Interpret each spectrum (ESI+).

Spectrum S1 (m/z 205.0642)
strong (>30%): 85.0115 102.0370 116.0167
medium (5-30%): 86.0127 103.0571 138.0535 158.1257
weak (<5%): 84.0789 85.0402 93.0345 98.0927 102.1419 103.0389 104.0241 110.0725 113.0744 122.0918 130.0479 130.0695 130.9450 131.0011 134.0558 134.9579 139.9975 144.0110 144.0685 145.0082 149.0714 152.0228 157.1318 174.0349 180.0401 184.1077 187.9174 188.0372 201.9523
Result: Ion formula probably C7H13N2O3S+. The call may need more than this one scan. Confidence 0.80. Eluted at 0.3 min.
Ranked candidates for C7H12N2O3S [M+H]+: C=CSCC(N)C(=O)NCC(=O)O (in silico): 13% | 2-[(2-methyl-1,3-thiazolidine-4-carbonyl)amino]acetic acid, CC1NC(C(=O)NCC(=O)O)CS1: 5% | something else: 82%

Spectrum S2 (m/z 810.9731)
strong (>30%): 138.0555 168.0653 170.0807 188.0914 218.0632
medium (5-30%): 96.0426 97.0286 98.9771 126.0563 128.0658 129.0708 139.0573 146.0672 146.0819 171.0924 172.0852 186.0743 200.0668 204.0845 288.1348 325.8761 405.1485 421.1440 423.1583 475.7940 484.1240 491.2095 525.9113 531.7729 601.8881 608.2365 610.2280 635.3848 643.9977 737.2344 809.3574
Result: By mass alone: 170.0807 C8H12NO3+, 168.0653 C8H10NO3+, 97.0286 C5H5O2+. Eluted at 2.4 min.

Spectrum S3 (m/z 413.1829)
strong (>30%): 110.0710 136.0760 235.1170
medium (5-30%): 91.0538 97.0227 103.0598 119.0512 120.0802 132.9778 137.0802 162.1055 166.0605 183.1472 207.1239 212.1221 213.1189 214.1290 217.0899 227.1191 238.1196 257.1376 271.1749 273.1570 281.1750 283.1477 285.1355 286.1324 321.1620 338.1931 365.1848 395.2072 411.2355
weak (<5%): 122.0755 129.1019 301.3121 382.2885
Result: By mass alone: 136.0760 C8H10NO+, 120.0802 C8H10N+, 110.0710 C5H8N3+, 91.0538 C7H7+. Commonly read as 136.0760 (tyrosine immonium), 120.0802 (phenylalanine immonium), 110.0710 (histidine immonium), though other structures fit. Eluted at 3.4 min.

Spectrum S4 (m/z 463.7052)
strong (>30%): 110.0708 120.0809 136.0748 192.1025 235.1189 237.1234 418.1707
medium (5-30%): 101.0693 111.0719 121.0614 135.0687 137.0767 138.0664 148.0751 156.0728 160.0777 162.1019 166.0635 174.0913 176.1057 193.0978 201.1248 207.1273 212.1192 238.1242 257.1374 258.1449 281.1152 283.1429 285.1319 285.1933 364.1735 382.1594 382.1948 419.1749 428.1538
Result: By mass alone: 162.1019 C9H12N3+, 120.0809 C8H10N+, 110.0708 C5H8N3+. Commonly read as 120.0809 (phenylalanine immonium), 110.0708 (histidine immonium), though other structures fit. Eluted at 3.4 min.

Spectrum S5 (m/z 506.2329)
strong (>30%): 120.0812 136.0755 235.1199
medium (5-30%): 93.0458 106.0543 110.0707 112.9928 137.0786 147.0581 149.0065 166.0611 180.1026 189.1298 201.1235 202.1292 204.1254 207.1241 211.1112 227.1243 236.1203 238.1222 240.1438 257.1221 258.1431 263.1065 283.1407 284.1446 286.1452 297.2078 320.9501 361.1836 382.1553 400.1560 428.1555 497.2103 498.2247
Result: By mass alone: 136.0755 C8H10NO+, 110.0707 C5H8N3+. Commonly read as 136.0755 (tyrosine immonium), 110.0707 (histidine immonium), though other structures fit. Eluted at 3.5 min.

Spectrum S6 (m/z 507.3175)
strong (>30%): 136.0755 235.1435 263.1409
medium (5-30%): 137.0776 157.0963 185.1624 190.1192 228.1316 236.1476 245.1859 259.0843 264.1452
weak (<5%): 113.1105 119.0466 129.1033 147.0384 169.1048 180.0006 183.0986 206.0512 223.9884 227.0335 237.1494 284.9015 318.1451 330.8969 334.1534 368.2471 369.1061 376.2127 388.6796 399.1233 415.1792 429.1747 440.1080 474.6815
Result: Likely formula C26H42N4O6 ([M+H]+, ion C26H43N4O6+). Confidence 0.78. Eluted at 3.7 min.

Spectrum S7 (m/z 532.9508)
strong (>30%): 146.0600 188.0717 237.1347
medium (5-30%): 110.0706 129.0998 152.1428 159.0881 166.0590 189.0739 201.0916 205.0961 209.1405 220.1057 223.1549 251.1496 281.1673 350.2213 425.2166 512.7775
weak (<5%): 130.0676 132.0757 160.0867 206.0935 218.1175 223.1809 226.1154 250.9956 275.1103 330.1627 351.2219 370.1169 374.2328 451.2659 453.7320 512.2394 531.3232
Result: By mass alone: 152.1428 C10H18N+, 110.0706 C5H8N3+. Eluted at 3.8 min.

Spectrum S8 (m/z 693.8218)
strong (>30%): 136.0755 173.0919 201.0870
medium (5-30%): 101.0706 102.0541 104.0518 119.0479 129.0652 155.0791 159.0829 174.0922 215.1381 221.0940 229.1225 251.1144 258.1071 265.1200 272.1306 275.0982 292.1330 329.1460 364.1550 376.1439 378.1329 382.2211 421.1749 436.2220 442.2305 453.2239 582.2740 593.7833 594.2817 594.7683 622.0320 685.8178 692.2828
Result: By mass alone: 173.0919 C7H13N2O3+, 136.0755 C8H10NO+, 129.0652 C5H9N2O2+, 101.0706 C4H9N2O+. Commonly read as 136.0755 (tyrosine immonium), though other structures fit. Eluted at 3.9 min.

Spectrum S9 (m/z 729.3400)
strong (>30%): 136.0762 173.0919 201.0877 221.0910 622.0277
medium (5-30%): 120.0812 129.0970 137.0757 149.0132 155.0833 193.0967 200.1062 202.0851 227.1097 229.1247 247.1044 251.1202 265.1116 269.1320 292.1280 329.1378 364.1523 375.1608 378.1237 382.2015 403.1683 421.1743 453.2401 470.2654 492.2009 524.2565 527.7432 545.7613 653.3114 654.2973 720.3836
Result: By mass alone: 173.0919 C7H13N2O3+, 120.0812 C8H10N+. Commonly read as 120.0812 (phenylalanine immonium), though other structures fit. Eluted at 4.0 min.

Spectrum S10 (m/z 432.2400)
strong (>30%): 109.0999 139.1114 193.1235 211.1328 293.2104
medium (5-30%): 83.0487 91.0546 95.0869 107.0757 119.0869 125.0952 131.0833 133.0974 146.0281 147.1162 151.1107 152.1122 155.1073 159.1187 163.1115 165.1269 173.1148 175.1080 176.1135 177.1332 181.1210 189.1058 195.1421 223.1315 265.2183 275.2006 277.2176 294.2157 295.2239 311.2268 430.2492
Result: Ion formula probably C21H38NO6S+. Confidence 0.53. Eluted at 4.6 min.

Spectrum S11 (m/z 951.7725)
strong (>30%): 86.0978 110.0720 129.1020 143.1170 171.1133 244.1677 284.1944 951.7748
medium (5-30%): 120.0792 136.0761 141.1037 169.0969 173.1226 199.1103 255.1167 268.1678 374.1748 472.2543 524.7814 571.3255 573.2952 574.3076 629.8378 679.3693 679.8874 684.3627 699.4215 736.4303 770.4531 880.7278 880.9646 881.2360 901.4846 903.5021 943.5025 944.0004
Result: By mass alone: 169.0969 C8H13N2O2+, 136.0761 C8H10NO+, 129.1020 C6H13N2O+. Commonly read as 136.0761 (tyrosine immonium), though other structures fit. Eluted at 4.9 min.

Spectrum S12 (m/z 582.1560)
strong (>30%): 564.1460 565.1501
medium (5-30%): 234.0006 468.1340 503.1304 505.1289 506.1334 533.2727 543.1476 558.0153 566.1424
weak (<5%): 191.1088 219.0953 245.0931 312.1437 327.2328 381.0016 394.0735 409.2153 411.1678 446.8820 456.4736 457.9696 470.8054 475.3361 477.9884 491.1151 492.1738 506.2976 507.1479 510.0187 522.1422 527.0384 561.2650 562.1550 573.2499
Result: Losses from the precursor: H2O to 564.1460. Candidate ion formulas, none certain: C31H29NNaO7S+ (62% of fragment height). Eluted at 4.9 min.

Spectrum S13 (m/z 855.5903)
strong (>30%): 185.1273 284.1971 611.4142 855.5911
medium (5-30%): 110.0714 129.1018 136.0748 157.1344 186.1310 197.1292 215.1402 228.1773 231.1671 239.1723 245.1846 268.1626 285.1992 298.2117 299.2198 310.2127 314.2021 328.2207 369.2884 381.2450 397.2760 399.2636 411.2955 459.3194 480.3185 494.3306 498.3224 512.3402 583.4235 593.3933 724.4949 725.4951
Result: By mass alone: 129.1018 C6H13N2O+, 110.0714 C5H8N3+. Eluted at 5.2 min.

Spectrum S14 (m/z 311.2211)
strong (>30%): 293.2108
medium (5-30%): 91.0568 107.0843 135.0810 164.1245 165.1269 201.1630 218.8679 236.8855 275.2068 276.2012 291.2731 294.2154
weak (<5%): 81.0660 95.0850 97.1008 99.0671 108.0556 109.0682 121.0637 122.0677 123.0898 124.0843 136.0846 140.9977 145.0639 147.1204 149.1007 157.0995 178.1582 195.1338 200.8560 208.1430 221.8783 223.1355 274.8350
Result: Losses from the precursor: H2O to 293.2108. Fragments: 293.2108 C18H29O3+, 201.1630 C15H21+, 165.1269 C11H17O+, 135.0810 C9H11O+. Likely formula C18H30O4 ([M+H]+, ion C18H31O4+). Confidence 0.87. Eluted at 6.2 min.
Ranked candidates for C18H30O4 [M+H]+: Plymuthipyranone B, CCCCCCCCCC1CC(=O)C(=C(O)CCC)C(=O)O1: 20% | 3-(1-hydroxyoctylidene)-6-pentyloxane-2,4-dione, CCCCCCCC(O)=C1C(=O)CC(CCCCC)OC1=O: 5% | 3-(1-hydroxydecylidene)-6-propyloxane-2,4-dione, CCCCCCCCCC(O)=C1C(=O)CC(CCC)OC1=O: 5% | something else: 70%

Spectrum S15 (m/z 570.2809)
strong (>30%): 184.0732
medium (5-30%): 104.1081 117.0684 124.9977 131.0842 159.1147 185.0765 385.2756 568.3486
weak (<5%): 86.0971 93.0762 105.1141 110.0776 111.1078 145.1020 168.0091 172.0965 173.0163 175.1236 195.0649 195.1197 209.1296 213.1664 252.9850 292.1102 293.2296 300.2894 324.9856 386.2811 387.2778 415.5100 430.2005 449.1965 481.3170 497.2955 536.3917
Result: A weak lead: LPS 22:6, C28H44NO9P, [M+H]+. The call may need more than this one scan. Confidence 0.56. Eluted at 6.3 min.

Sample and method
Species: Mus musculus
MS platform: impact
Study design: Mouse caecum tissue extracts were profiled by untargeted LC-MS/MS to study metabolites linked to intestinal FXR agonism and colon cancer. Runs include healthy caecum samples, colorectal cancer samples, solvent blanks, wash runs and standard mixes.
Run details: extract: methanol-water (1:1); material: caecum tissue; health: healthy; method: C18 RP-UHPLC, Bruker Maxis Impact, positive ESI
Title: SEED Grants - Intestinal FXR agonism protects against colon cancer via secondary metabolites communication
